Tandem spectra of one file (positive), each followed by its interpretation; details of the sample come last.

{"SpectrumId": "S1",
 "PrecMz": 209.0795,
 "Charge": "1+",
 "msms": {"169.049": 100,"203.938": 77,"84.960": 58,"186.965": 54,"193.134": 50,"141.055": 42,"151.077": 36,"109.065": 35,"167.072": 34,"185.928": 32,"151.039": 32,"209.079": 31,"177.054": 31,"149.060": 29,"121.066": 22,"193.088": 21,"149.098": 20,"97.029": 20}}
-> Tentative composition C11H13O4+. This scan alone may not settle the call. Retention time: 1.4 min.

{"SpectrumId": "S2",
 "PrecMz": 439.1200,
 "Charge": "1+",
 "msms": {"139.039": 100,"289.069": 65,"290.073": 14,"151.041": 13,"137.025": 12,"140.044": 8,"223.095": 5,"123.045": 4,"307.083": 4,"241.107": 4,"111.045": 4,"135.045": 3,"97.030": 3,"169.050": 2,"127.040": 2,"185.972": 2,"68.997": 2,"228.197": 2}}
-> Tentative formulas, best first: C16H27N2O8S2+ (score 0.10, explains 100%). Retention time: 1.4 min.

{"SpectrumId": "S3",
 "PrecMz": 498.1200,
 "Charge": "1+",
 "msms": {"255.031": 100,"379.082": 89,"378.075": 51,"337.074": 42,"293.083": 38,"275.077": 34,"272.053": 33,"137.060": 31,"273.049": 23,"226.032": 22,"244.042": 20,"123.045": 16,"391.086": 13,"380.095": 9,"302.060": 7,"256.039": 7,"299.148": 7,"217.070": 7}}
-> Tentative formulas, best first: C25H24NO8S+ (score 0.18, explains 100%). Retention time: 1.4 min.

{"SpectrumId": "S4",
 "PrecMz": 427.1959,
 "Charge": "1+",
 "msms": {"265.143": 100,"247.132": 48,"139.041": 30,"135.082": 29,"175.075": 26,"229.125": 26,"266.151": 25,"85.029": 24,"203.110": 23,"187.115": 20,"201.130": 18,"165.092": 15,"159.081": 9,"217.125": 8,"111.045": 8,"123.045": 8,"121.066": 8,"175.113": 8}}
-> Ion C21H31O9+, likely [M+H]+ of C21H30O9; structure open. (p = 0.90). Retention time: 1.3 min.
Annotated peaks: 85.029 C4H5O2+ | 111.045 C6H7O2+ | 121.066 C8H9O+ | 123.045 C7H7O2+ | 159.081 C11H11O+ | 165.092 C10H13O2+ | 175.075 C11H11O2+ | 247.132 C15H19O3+ (C6H12O6 lost) | 265.143 C15H21O4+ (C6H10O5 lost)

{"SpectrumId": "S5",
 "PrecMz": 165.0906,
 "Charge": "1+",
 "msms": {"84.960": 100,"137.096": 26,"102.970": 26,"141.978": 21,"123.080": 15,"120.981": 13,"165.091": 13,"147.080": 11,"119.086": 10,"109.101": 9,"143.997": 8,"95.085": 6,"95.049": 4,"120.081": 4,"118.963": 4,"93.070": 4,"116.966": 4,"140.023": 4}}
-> Composition C10H13O2+; not identified further. May be an in-source fragment. Much of the strong signal is not assigned to this ion. Retention time: 1.4 min.

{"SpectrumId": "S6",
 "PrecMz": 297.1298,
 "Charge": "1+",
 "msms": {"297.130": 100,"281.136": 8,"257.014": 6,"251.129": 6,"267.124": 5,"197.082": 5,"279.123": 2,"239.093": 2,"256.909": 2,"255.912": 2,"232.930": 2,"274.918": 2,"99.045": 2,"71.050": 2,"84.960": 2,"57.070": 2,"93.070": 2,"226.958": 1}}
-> By mass alone: 93.070 C7H9+, 57.070 C4H9+. Retention time: 1.4 min.

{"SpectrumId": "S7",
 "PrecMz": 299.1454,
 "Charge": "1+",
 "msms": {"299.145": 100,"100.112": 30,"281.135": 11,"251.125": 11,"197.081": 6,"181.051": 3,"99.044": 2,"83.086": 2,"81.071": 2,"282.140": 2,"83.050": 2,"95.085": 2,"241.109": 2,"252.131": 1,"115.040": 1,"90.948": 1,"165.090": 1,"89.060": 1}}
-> Tentative composition C13H24NaO6+. This scan alone may not settle the call. Retention time: 1.4 min.

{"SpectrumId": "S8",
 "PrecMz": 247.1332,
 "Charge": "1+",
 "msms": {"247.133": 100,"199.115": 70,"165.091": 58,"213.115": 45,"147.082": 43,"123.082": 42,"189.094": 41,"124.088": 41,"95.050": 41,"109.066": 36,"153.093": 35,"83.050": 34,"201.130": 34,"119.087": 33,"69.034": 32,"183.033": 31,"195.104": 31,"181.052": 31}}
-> Composition C15H19O3+; not identified further. This scan alone may not settle the call. (p = 0.98). Retention time: 1.4 min.
Annotated peaks: 69.034 C4H5O+ (C11H14O2 lost) | 83.050 C5H7O+ (C10H12O2 lost) | 95.050 C6H7O+ (C9H12O2 lost) | 109.066 C7H9O+ (C8H10O2 lost) | 119.087 C9H11+ (C6H8O3 lost) | 165.091 C10H13O2+ (C5H6O lost) | 247.133 precursor

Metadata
Organism or sample type: Homo sapiens
Acquired on: Q Exactive
Preparation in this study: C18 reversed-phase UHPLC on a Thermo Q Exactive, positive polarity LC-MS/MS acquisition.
Method: C18 RP-UHPLC, positive mode, Q Exactive
Material: feces
Dataset: ONR HumanStudy
Accession: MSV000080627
